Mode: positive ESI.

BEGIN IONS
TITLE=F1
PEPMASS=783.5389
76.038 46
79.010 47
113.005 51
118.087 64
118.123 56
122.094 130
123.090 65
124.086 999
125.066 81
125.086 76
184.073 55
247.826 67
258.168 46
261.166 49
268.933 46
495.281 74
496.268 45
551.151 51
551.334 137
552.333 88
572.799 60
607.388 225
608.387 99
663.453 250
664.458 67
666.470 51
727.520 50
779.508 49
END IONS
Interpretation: By mass alone: 118.123 C6H16NO+, 118.087 C5H12NO2+. Eluted at 778 s.

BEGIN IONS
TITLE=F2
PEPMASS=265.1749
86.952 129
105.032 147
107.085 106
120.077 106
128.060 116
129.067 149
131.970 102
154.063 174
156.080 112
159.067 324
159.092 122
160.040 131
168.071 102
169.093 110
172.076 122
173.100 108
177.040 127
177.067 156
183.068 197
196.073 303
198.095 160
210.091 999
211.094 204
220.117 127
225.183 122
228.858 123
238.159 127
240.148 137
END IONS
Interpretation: Precursor loses C2H7N to 220.117. Eluted at 356 s.

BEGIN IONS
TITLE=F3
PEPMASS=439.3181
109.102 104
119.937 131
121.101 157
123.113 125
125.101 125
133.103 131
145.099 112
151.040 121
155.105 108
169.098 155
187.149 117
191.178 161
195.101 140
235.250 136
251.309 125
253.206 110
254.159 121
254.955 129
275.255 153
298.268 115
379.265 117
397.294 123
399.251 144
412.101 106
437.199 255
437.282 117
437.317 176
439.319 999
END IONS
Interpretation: Ion formula probably C27H44NaO3+. Eluted at 578 s.

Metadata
Source given for the study: Homo sapiens
Acquired on: maXis
Preparation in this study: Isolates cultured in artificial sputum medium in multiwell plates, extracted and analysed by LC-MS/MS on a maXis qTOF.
Material: culture
Medium: artificial sputum medium
Data set: CF Strains ASM Media
Tags: Cystic Fibrosis, isolates, pathogen
